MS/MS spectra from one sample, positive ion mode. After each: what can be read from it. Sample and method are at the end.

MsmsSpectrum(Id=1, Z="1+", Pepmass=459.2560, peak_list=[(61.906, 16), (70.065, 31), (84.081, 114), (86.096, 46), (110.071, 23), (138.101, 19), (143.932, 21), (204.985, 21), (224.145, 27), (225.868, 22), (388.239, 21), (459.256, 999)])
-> Ion formula probably C28H32FN4O+. This scan alone may not settle the call. RT = 187 s.
Peak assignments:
- 459.256 = C28H32FN4O+ precursor
- 388.239 = C25H30N3O+ loss of C3H2FN
- 224.145 = C13H19FNO+
- 110.071 = C5H8N3+
- 86.096 = C5H12N+
- 84.081 = C5H10N+
- 70.065 = C4H8N+
Structure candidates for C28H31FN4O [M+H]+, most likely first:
- CCC(c1nc2ccc(C#CC3CN(C4CCC4)C3)cc2n1-c1c(F)cccc1C=O)N(C)C 16%
- none of these 84%

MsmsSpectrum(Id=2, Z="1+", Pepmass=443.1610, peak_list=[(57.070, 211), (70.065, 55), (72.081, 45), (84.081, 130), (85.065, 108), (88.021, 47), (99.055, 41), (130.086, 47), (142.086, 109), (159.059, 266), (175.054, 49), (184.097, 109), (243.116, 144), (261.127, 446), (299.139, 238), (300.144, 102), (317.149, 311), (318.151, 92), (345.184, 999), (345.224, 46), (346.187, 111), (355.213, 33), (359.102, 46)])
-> Ion C16H32N2O8PS+, likely [M+H]+ of C16H31N2O8PS; structure open. Class: Carboxylic acids and derivatives. RT = 194 s.
Peak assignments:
- 345.184 = C16H29N2O4S+ loss of H3PO4
- 261.127 = C11H21N2O3S+
- 243.116 = C11H19N2O2S+
- 184.097 = C9H14NO3+
- 159.059 = C6H11N2OS+
- 142.086 = C7H12NO2+
- 130.086 = C6H12NO2+
- 99.055 = C4H7N2O+
- 88.021 = C3H6NS+
- 85.065 = C5H9O+
- 84.081 = C5H10N+
- 72.081 = C4H10N+
- 70.065 = C4H8N+
- 57.070 = C4H9+

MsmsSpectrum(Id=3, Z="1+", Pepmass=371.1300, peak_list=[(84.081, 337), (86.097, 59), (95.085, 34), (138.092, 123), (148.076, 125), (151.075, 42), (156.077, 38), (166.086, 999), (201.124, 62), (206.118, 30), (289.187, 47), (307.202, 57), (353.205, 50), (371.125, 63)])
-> Fragments with one fitting formula: 138.092 C8H12NO+, 86.097 C5H12N+, 84.081 C5H10N+. RT = 183 s

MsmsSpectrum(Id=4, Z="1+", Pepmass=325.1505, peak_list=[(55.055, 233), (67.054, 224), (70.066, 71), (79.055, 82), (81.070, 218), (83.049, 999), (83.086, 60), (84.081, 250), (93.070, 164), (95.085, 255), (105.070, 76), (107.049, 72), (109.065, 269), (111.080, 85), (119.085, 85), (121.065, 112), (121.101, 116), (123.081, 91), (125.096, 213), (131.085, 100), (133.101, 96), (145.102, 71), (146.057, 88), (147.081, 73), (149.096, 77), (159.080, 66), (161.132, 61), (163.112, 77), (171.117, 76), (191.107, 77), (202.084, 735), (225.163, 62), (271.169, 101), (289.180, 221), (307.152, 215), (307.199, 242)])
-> Fragments with one fitting formula: 171.117 C13H15+, 149.096 C10H13O+, 133.101 C10H13+, 131.085 C10H11+, 125.096 C8H13O+, 123.081 C8H11O+, 121.101 C9H13+, 121.065 C8H9O+, 119.085 C9H11+, 111.080 C7H11O+, 109.065 C7H9O+, 107.049 C7H7O+, 105.070 C8H9+, 95.085 C7H11+, 93.070 C7H9+, 84.081 C5H10N+, 83.086 C6H11+, 83.049 C5H7O+, 81.070 C6H9+, 79.055 C6H7+, 70.066 C4H8N+, 67.054 C5H7+, 55.055 C4H7+. Tentative formulas, best first: C14H21N4O5+ (score 0.12, explains 81%). RT = 192 s

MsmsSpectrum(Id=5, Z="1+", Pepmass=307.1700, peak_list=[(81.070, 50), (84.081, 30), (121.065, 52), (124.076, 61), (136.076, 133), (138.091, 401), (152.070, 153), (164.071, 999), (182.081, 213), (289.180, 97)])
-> Fragments with one fitting formula: 121.065 C8H9O+, 81.070 C6H9+. RT = 181 s

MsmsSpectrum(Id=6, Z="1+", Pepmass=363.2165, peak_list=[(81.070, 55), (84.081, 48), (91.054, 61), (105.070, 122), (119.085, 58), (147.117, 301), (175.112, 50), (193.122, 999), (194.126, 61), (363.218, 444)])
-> Ion C21H31O5+, likely [M+H]+ of C21H30O5; structure open. RT = 188 s.
Peak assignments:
- 363.218 = C21H31O5+ precursor
- 193.122 = C12H17O2+
- 175.112 = C12H15O+
- 147.117 = C11H15+
- 119.085 = C9H11+
- 105.070 = C8H9+
- 91.054 = C7H7+
- 81.070 = C6H9+

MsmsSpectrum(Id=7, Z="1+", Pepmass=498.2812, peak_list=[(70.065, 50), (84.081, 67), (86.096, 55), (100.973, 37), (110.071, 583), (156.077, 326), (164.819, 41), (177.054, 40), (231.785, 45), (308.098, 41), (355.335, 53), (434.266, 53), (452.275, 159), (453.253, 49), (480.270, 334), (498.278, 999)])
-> Precursor loses H2O to 480.270. Fragments with one fitting formula: 156.077 C6H10N3O2+, 110.071 C5H8N3+, 86.096 C5H12N+, 84.081 C5H10N+, 70.065 C4H8N+. Tentative formulas, best first: C24H40N3O8+ (score 0.48, explains 73%). RT = 189 s

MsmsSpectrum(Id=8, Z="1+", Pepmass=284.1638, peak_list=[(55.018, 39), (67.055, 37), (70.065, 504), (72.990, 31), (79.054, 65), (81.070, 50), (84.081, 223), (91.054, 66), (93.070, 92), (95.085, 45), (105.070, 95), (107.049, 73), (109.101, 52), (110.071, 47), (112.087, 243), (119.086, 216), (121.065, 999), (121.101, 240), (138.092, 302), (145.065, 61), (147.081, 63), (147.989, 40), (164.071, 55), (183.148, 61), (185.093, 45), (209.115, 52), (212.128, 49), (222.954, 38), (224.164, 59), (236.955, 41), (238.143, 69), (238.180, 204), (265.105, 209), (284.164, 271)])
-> Tentatively the lipid FA 10:4 amide of tyramine (C18H21NO2, [M+H]+). RT = 184 s.
Peak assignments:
- 284.164 = C18H22NO2+ precursor
- 164.071 = C9H10NO2+
- 147.081 = C10H11O+
- 145.065 = C10H9O+
- 138.092 = C8H12NO+
- 121.101 = C9H13+
- 121.065 = C8H9O+
- 119.086 = C9H11+
- 109.101 = C8H13+
- 107.049 = C7H7O+
- 105.070 = C8H9+
- 95.085 = C7H11+
- 93.070 = C7H9+
- 91.054 = C7H7+
- 84.081 = C5H10N+
- 81.070 = C6H9+
- 79.054 = C6H7+
- 70.065 = C4H8N+

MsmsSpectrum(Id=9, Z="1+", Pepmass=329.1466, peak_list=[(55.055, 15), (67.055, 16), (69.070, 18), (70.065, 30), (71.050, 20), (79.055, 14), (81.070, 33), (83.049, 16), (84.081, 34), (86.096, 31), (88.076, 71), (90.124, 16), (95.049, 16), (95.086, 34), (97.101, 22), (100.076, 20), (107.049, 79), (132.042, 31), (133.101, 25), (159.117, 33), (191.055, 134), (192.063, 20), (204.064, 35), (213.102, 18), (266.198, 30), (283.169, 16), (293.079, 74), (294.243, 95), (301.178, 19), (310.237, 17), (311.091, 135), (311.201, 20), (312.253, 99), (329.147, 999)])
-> Ion formula probably C16H22N2NaO4+. Another ion of the same compound would help confirm this. RT = 187 s.
Peak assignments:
- 329.147 = C16H22N2NaO4+ precursor
- 213.102 = C13H13N2O+
- 204.064 = C9H11NNaO3+
- 192.063 = C8H11NNaO3+
- 191.055 = C8H10NNaO3+•
- 159.117 = C12H15+
- 133.101 = C10H13+
- 132.042 = C6H7NNaO+
- 107.049 = C7H7O+
- 100.076 = C5H10NO+
- 97.101 = C7H13+
- 95.086 = C7H11+
- 95.049 = C6H7O+
- 88.076 = C4H10NO+
- 86.096 = C5H12N+
- 84.081 = C5H10N+
- 83.049 = C5H7O+
- 81.070 = C6H9+
- 79.055 = C6H7+
- 71.050 = C4H7O+
- 70.065 = C4H8N+
- 69.070 = C5H9+
- 67.055 = C5H7+
- 55.055 = C4H7+

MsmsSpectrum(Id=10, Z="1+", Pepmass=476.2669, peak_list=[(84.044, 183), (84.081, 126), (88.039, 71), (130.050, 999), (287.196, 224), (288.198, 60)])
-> Fragments with one fitting formula: 130.050 C5H8NO3+, 88.039 C3H6NO2+, 84.081 C5H10N+, 84.044 C4H6NO+. Tentative formulas, best first: C23H42NO7S+ (score 0.33, explains 77%). RT = 193 s

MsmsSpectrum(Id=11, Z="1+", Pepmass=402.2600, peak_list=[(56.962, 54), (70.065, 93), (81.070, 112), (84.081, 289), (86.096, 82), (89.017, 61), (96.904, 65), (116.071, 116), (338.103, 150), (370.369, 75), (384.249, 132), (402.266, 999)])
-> Precursor loses H2O to 384.249. Fragments with one fitting formula: 116.071 C5H10NO2+, 86.096 C5H12N+, 84.081 C5H10N+, 81.070 C6H9+, 70.065 C4H8N+. RT = 193 s

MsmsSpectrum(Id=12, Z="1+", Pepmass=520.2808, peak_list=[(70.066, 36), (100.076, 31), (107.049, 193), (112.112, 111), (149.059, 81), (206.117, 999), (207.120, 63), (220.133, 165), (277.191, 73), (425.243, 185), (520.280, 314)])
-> Ion formula probably C30H38N3O5+. This scan alone may not settle the call. RT = 183 s.
Peak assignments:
- 520.280 = C30H38N3O5+ precursor
- 425.243 = C25H33N2O4+ loss of C5H5NO
- 277.191 = C16H25N2O2+
- 220.133 = C13H18NO2+
- 206.117 = C12H16NO2+
- 149.059 = C9H9O2+
- 112.112 = C7H14N+
- 107.049 = C7H7O+

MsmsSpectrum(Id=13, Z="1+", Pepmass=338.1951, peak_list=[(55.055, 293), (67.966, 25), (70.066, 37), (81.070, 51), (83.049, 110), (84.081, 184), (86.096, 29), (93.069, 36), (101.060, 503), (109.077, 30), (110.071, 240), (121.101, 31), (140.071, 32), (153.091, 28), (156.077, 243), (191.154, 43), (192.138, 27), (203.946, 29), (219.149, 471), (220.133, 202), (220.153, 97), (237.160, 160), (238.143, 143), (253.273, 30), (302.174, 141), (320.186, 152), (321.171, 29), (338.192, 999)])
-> Precursor loses H2O to 320.186, 2 H2O to 302.174. Fragments with one fitting formula: 121.101 C9H13+, 110.071 C5H8N3+, 109.077 C6H9N2+, 101.060 C5H9O2+, 93.069 C7H9+, 86.096 C5H12N+, 84.081 C5H10N+, 83.049 C5H7O+, 81.070 C6H9+, 70.066 C4H8N+, 55.055 C4H7+. RT = 181 s

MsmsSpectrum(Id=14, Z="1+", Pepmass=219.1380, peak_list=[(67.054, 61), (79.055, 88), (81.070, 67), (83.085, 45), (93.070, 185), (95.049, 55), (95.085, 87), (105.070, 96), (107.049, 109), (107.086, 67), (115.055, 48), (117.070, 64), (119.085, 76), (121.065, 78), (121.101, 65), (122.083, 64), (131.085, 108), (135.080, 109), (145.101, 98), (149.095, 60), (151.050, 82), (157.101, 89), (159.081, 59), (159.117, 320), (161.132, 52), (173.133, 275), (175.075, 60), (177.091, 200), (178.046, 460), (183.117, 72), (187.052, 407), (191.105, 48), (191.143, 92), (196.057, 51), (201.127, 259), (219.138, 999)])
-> The ion is C14H19O2+. RT = 196 s.
Peak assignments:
- 219.138 = C14H19O2+ precursor
- 201.127 = C14H17O+ loss of H2O
- 191.143 = C13H19O+ loss of CO
- 183.117 = C14H15+ loss of 2 H2O
- 177.091 = C11H13O2+ loss of C3H6
- 175.075 = C11H11O2+ loss of C3H8
- 173.133 = C13H17+ loss of CH2O2
- 161.132 = C12H17+ loss of C2H2O2
- 159.117 = C12H15+ loss of C2H4O2
- 159.081 = C11H11O+ loss of C3H8O
- 157.101 = C12H13+ loss of C2H6O2
- 149.095 = C10H13O+ loss of C4H6O
- 145.101 = C11H13+ loss of C3H6O2
- 135.080 = C9H11O+ loss of C5H8O
- 131.085 = C10H11+ loss of C4H8O2
- 121.101 = C9H13+ loss of C5H6O2
- 121.065 = C8H9O+ loss of C6H10O
- 119.085 = C9H11+
- 117.070 = C9H9+
- 115.055 = C9H7+
- 107.086 = C8H11+
- 107.049 = C7H7O+
- 105.070 = C8H9+
- 95.085 = C7H11+
- 95.049 = C6H7O+
- 93.070 = C7H9+
- 83.085 = C6H11+
- 81.070 = C6H9+
- 79.055 = C6H7+
- 67.054 = C5H7+

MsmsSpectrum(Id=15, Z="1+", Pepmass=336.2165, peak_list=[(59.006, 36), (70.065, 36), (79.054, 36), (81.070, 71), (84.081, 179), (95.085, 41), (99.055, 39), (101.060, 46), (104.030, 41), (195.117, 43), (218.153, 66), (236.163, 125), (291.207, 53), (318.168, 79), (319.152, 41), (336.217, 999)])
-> Ion formula probably C19H30NO4+. RT = 192 s.
Peak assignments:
- 336.217 = C19H30NO4+ precursor
- 218.153 = C14H20NO+
- 101.060 = C5H9O2+
- 95.085 = C7H11+
- 84.081 = C5H10N+
- 81.070 = C6H9+
- 79.054 = C6H7+
- 70.065 = C4H8N+
Structure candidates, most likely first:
- cinnabaramide E, CCCCCCC1C(O)=NC(C(=O)O)(C(O)C2C=CCCC2)C1(C)O as [M+H-H2O]+ 8%
- COc1ccc(C(CO)C2CCCCN2C(=O)OC(C)(C)C)cc1 as [M+H]+ 6%
- CCOC(=O)OC1(c2cccc(OC(C)C)c2)CCN(C)CC1C as [M+H]+ 4%
- COc1cccc(C2CCN(C(=O)OC(C)(C)C)C(C)C2CO)c1 as [M+H]+ 3%
- none of these 79%

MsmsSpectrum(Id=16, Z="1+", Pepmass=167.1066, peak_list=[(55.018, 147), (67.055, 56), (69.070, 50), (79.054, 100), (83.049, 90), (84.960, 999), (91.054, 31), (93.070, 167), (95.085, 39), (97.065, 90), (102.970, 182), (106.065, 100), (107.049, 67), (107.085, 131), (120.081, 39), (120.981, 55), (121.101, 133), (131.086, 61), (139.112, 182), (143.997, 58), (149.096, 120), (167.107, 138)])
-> The ion is C10H15O2+. Much of the strong signal is not assigned to this ion. RT = 186 s

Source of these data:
Species: Mus musculus
Acquired on: Q Exactive
Preparation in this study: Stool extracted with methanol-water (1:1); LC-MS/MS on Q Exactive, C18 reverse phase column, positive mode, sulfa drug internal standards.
This injection: treatment: BBS (control); extract: methanol-water (1:1); method: C18 reverse phase, positive mode, Q Exactive; sleep: ad libitum; strain: C57BL/6N; latitude and longitude as deposited: 42.06 N, 87.67 W; time: surgery; material: stool
Title: ONR Primary - Stool
